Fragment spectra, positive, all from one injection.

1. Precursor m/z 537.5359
537.539 = 0.08 <precursor>
299.306 = 0.22 <C18H39N2O+>
282.279 = 1.00 <C18H36NO+>
281.296 = 0.29 <C18H37N2+>
Result: Likely N-[2-(hexadecanoylamino)ethyl]hexadecanamide, CCCCCCCCCCCCCCCC(=O)NCCNC(=O)CCCCCCCCCCCCCCC or a close isomer (C34H68N2O2, [M+H]+). Class: Fatty Acyls. Eluted at 13.2 min.
Ranked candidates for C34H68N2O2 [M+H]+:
  N-[2-(hexadecanoylamino)ethyl]hexadecanamide, CCCCCCCCCCCCCCCC(=O)NCCNC(=O)CCCCCCCCCCCCCCC 0.73
  2-hexyl-N-[2-(2-hexyldecanoylamino)ethyl]decanamide, CCCCCCCCC(CCCCCC)C(=O)NCCNC(=O)C(CCCCCC)CCCCCCCC 0.04
  not listed 0.23

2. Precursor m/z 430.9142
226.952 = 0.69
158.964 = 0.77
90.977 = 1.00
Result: Likely salt cluster ion: C6H6O12Na7+. Eluted at 13.1 min.

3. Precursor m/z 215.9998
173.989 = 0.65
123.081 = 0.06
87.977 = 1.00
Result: Losses from the precursor: C2H2O to 173.989. Eluted at 13.2 min.

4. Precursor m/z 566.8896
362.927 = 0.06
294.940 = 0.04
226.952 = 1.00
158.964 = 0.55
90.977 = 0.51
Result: Likely inorganic or metal-containing ion. Eluted at 13.2 min.

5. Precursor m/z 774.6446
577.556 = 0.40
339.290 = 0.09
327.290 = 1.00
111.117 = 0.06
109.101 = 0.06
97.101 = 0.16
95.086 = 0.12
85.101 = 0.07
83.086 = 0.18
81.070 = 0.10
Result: By mass alone: 111.117 C8H15+, 109.101 C8H13+, 97.101 C7H13+, 95.086 C7H11+, 85.101 C6H13+, 83.086 C6H11+, 81.070 C6H9+. Eluted at 13.0 min.

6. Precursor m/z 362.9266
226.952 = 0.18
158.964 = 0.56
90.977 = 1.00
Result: Likely inorganic or metal-containing ion. Eluted at 12.6 min.

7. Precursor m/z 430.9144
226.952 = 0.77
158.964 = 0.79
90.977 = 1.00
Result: Likely salt cluster ion: C6H6O12Na7+. Eluted at 12.7 min.

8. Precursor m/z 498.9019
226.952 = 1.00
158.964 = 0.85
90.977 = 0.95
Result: Likely salt cluster ion: C7H3O10F6Na6+. Eluted at 12.7 min.

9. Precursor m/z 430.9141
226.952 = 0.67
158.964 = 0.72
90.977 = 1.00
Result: Likely salt cluster ion: C6H6O12Na7+. Eluted at 13.0 min.

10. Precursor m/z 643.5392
643.539 = 1.00 <precursor>
401.314 = 0.12 <C23H42N2NaO2+>
387.299 = 0.16 <C22H40N2NaO2+>
373.282 = 0.04 <C21H38N2NaO2+>
359.267 = 0.05 <C20H36N2NaO2+>
345.251 = 0.01 <C19H34N2NaO2+>
Result: Best ion formula, uncertain: C38H72N2NaO4+. This ion alone may not settle the call. Eluted at 12.7 min.

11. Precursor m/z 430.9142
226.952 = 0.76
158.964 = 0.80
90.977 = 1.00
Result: Likely salt cluster ion: C6H6O12Na7+. Eluted at 13.2 min.

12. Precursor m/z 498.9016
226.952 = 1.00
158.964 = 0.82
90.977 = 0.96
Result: Likely salt cluster ion: C7H3O10F6Na6+. Eluted at 12.9 min.

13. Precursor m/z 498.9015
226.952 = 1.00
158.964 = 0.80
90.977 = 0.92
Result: Likely salt cluster ion: C7H3O10F6Na6+. Eluted at 13.2 min.

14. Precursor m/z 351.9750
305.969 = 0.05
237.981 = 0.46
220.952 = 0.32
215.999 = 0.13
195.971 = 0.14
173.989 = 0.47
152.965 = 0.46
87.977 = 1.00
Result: Likely inorganic or metal-containing ion. Eluted at 13.2 min.

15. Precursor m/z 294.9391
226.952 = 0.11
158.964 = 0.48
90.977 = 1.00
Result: Likely inorganic or metal-containing ion. Eluted at 13.1 min.

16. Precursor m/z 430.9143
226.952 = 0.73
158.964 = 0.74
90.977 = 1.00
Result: Likely salt cluster ion: C6H6O12Na7+. Eluted at 12.9 min.

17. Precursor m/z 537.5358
537.537 = 0.08 <precursor>
299.306 = 0.20 <C18H39N2O+>
282.279 = 1.00 <C18H36NO+>
281.295 = 0.33 <C18H37N2+>
Result: Likely N-[2-(hexadecanoylamino)ethyl]hexadecanamide, CCCCCCCCCCCCCCCC(=O)NCCNC(=O)CCCCCCCCCCCCCCC or a close isomer (C34H68N2O2, [M+H]+). Class: Fatty Acyls. Eluted at 13.0 min.
Ranked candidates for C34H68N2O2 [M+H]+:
  N-[2-(hexadecanoylamino)ethyl]hexadecanamide, CCCCCCCCCCCCCCCC(=O)NCCNC(=O)CCCCCCCCCCCCCCC 0.73
  2-hexyl-N-[2-(2-hexyldecanoylamino)ethyl]decanamide, CCCCCCCCC(CCCCCC)C(=O)NCCNC(=O)C(CCCCCC)CCCCCCCC 0.04
  not listed 0.23

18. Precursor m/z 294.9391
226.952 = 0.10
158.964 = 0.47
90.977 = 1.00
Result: Likely inorganic or metal-containing ion. Eluted at 13.0 min.

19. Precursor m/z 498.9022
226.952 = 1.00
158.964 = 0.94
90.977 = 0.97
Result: Likely salt cluster ion: C7H3O10F6Na6+. Eluted at 12.7 min.

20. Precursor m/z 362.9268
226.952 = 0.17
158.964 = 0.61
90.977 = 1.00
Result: Likely salt cluster ion: C5H5O10Na6+. Eluted at 12.9 min.

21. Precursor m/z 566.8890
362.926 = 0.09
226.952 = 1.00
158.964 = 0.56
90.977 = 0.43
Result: Likely inorganic or metal-containing ion. Eluted at 13.1 min.

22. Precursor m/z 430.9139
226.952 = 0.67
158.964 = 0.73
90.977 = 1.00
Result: Likely salt cluster ion: C6H6O12Na7+. Eluted at 12.6 min.

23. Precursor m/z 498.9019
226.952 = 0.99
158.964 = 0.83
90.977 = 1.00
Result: Likely salt cluster ion: C7H3O10F6Na6+. Eluted at 13.1 min.

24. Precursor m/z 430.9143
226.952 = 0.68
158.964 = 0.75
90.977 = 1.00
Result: Likely salt cluster ion: C6H6O12Na7+. Eluted at 12.8 min.

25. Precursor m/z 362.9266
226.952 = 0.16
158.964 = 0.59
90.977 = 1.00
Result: Likely salt cluster ion: C5H5O10Na6+. Eluted at 13.0 min.

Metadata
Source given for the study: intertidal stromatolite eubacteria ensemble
MS platform: Q Exactive
Preparation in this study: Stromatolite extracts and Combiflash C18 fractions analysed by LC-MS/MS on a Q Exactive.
Setting: intertidal pool
Project: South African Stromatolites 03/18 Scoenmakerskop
